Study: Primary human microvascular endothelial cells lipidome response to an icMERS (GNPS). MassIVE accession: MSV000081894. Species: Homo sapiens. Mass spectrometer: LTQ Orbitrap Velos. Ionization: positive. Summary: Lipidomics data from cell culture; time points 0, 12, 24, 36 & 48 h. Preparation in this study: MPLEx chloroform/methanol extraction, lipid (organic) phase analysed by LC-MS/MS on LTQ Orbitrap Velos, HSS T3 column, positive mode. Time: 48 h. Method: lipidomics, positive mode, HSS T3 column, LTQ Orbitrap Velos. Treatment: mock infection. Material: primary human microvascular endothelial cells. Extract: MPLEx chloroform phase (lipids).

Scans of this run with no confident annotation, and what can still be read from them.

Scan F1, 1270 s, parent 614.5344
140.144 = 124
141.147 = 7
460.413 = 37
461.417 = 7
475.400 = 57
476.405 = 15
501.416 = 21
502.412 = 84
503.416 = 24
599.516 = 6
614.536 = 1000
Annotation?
Formula candidates: C36H72NO6+ (score 0.87, explains 86%). Under C36H72NO6+: main product ions: 502.412 C28H56NO6+, 501.416 C29H57O6+, 475.400 C27H55O6+.

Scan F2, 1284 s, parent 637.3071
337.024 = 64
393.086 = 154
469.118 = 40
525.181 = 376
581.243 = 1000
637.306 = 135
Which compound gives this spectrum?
Mass differences fit C4H8 to 581.243. Formula candidates: C29H49O15+ (score 0.75, explains 92%); C27H50NaO15+ (score 0.19, explains 100%). If right, neutral C29H48O15, [M+H]+. Under C29H49O15+: main product ions: 581.243 C25H41O15+, 525.181 C21H33O15+, 469.118 C17H25O15+, 393.086 C11H21O15+, 337.024 C7H13O15+.

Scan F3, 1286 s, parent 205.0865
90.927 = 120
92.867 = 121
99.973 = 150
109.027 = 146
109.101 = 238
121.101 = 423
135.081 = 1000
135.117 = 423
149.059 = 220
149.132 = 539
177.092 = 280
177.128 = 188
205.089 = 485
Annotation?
Ion formula probably C12H13O3+.

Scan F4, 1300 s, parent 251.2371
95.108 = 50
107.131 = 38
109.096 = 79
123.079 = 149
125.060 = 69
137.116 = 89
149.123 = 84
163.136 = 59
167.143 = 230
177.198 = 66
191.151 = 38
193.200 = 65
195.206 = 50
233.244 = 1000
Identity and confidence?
The ion is C17H31O+. This scan alone may not settle the call. Much of the strong signal is not assigned to this ion.

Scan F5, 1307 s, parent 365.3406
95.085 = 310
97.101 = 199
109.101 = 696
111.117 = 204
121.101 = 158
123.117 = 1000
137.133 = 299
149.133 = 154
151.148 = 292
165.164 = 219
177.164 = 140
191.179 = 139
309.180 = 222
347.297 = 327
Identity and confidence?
Likely formula C24H44O2 ([M+H]+, ion C24H45O2+). Confidence 0.78.
Peak formulas, by exact mass: 191.179 C14H23+; 177.164 C13H21+; 165.164 C12H21+; 151.148 C11H19+; 149.133 C11H17+; 137.133 C10H17+; 123.117 C9H15+; 121.101 C9H13+; 111.117 C8H15+; 109.101 C8H13+; 97.101 C7H13+; 95.085 C7H11+

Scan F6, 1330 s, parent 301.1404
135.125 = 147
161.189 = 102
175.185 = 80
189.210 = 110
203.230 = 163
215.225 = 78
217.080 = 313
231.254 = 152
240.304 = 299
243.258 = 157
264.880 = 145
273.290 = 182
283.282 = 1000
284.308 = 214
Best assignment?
Ion formula probably C16H22NaO4+. This scan alone may not settle the call. Much of the strong signal is not assigned to this ion.

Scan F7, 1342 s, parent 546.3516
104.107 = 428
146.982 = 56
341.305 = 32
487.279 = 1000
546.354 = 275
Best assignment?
Probably LPC 18:0, C26H54NO7P, as [M+Na]+. Confidence 0.70.
Peak formulas, by exact mass: 546.354 precursor; 487.279 C23H45NaO7P+; 146.982 C2H5NaO4P+; 104.107 C5H14NO+

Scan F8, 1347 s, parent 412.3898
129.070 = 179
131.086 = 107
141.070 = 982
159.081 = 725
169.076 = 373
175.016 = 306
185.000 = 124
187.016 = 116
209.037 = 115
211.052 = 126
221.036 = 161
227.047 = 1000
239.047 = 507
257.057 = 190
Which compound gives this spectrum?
Small ions: 141.070 C11H9+, 131.086 C10H11+, 129.070 C10H9+.

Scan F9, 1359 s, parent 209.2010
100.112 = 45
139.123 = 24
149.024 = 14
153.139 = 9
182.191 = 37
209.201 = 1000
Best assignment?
Likely formula C13H24N2 ([M+H]+, ion C13H25N2+). Confidence 0.81.
Peak formulas, by exact mass: 209.201 precursor; 182.191 C12H24N+; 153.139 C9H17N2+; 139.123 C8H15N2+; 100.112 C6H14N+

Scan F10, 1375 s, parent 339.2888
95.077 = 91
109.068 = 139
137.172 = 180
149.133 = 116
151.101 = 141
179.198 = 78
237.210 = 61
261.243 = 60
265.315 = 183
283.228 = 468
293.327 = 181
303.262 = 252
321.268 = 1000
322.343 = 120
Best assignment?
Ion formula probably C21H39O3+. Much of the strong signal is not assigned to this ion.

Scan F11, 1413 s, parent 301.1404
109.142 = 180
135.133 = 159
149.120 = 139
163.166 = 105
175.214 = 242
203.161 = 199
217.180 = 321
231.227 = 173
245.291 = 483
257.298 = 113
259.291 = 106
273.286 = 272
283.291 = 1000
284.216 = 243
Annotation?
Ion formula probably C16H22NaO4+. Much of the strong signal is not assigned to this ion.

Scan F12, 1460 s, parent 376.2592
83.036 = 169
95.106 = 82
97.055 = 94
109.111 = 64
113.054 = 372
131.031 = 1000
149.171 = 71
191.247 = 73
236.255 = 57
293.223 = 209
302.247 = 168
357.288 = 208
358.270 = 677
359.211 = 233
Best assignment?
Ion formula probably C21H34N3O3+. This scan alone may not settle the call.

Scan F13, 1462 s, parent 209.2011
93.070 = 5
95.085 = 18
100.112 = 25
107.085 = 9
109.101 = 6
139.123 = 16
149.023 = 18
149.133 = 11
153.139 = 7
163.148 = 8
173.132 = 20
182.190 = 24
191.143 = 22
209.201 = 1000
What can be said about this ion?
Ion formula probably C13H25N2+. Confidence 0.65.
Peak formulas, by exact mass: 209.201 precursor; 182.190 C12H24N+; 163.148 C12H19+; 153.139 C9H17N2+; 149.133 C11H17+; 139.123 C8H15N2+; 109.101 C8H13+; 107.085 C8H11+; 100.112 C6H14N+; 95.085 C7H11+; 93.070 C7H9+

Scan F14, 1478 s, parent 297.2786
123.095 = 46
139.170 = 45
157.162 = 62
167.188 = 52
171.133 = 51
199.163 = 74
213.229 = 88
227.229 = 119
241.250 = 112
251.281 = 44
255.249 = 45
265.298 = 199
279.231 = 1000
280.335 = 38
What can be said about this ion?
Ion formula probably C19H37O2+. This scan alone may not settle the call. Much of the strong signal is not assigned to this ion.

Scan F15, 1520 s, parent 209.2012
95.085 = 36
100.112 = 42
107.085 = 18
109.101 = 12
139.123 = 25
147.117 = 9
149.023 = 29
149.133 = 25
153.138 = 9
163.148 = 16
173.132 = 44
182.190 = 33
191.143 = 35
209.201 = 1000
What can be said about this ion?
Ion formula probably C13H25N2+. Confidence 0.65.
Peak formulas, by exact mass: 209.201 precursor; 182.190 C12H24N+; 163.148 C12H19+; 153.138 C9H17N2+; 149.133 C11H17+; 139.123 C8H15N2+; 109.101 C8H13+; 107.085 C8H11+; 100.112 C6H14N+; 95.085 C7H11+

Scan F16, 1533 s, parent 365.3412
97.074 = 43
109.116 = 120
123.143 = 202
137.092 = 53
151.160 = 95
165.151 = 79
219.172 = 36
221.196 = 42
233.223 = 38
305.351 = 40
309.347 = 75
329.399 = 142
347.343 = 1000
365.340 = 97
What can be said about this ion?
The ion is C24H45O2+. This scan alone may not settle the call. Much of the strong signal is not assigned to this ion.

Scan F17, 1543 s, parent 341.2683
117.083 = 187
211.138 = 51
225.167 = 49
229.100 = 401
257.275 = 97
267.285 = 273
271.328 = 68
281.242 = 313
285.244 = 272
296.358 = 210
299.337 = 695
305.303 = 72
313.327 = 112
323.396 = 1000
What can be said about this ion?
Ion formula probably C20H37O4+. This scan alone may not settle the call. Much of the strong signal is not assigned to this ion.

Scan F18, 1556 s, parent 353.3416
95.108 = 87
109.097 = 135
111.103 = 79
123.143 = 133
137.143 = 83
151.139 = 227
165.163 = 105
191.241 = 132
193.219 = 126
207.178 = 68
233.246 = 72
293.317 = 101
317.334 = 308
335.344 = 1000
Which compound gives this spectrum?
The ion is C23H45O2+. This scan alone may not settle the call. Much of the strong signal is not assigned to this ion.

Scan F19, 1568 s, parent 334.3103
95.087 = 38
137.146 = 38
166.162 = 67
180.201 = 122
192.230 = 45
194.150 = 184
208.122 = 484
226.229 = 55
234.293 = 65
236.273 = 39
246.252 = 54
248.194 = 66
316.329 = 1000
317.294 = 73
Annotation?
The ion is C22H40NO+. This scan alone may not settle the call. Much of the strong signal is not assigned to this ion.

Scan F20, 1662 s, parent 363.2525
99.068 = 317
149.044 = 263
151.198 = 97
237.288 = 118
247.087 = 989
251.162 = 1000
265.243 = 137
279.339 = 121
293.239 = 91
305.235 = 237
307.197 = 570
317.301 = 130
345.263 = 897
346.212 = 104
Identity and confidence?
The ion is C20H36NaO4+. This scan alone may not settle the call. Much of the strong signal is not assigned to this ion.

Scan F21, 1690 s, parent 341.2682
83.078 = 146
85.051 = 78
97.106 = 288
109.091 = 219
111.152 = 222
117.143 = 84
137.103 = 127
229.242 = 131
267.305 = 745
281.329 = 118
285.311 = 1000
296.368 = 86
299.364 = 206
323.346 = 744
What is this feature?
The ion is C20H37O4+. This scan alone may not settle the call. Much of the strong signal is not assigned to this ion.

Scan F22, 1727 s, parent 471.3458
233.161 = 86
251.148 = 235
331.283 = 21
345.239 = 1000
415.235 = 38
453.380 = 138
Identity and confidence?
The ion is C30H47O4+. This scan alone may not settle the call.

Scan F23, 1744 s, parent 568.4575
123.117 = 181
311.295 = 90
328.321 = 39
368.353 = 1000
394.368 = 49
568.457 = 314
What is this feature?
Likely formula C33H61NO6 ([M+H]+, ion C33H62NO6+). Confidence 0.83.
Chance of each structure for C33H61NO6 [M+H]+: 21% CCCCCCCCCCCCCCCCCC(=O)OCCN1C(C)(C)CC(OC(=O)CCC(=O)O)CC1(C)C (in silico); 79% other
Peak formulas, by exact mass: 568.457 precursor; 394.368 C25H48NO2+; 368.353 C23H46NO2+; 311.295 C20H39O2+; 123.117 C9H15+

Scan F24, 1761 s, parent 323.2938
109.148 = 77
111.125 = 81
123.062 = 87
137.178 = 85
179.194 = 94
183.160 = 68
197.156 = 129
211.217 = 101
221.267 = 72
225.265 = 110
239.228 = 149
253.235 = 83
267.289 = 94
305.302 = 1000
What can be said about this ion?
The ion is C21H39O2+. This scan alone may not settle the call. Much of the strong signal is not assigned to this ion.

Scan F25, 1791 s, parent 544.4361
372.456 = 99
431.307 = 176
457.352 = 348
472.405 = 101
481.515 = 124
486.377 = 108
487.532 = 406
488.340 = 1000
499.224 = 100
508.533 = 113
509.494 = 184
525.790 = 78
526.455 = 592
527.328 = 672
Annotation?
Ion formula probably C34H58NO4+. This scan alone may not settle the call. Much of the strong signal is not assigned to this ion.

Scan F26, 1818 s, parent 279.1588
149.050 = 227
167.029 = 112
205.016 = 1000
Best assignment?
Ion formula probably C16H23O4+. This ion alone may not settle the call. Much of the strong signal is not assigned to this ion.

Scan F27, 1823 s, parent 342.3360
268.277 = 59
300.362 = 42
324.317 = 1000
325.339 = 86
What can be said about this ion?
Ion formula probably C21H44NO2+. Much of the strong signal is not assigned to this ion.

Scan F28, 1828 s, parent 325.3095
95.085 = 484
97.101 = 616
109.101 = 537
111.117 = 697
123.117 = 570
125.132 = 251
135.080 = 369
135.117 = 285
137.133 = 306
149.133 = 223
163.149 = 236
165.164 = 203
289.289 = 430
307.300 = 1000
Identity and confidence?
Likely formula C21H40O2 ([M+H]+, ion C21H41O2+). Likely class: Fatty Acyls. Confidence 0.91.
Peak formulas, by exact mass: 307.300 C21H39O+; 289.289 C21H37+; 165.164 C12H21+; 163.149 C12H19+; 149.133 C11H17+; 137.133 C10H17+; 135.117 C10H15+; 125.132 C9H17+; 123.117 C9H15+; 111.117 C8H15+; 109.101 C8H13+; 97.101 C7H13+; 95.085 C7H11+

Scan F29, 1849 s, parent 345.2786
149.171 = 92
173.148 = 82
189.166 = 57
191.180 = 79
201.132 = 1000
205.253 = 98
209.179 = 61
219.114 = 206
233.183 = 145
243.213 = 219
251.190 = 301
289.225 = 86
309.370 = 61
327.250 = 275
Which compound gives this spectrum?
The ion is C23H37O2+. This scan alone may not settle the call. Much of the strong signal is not assigned to this ion.
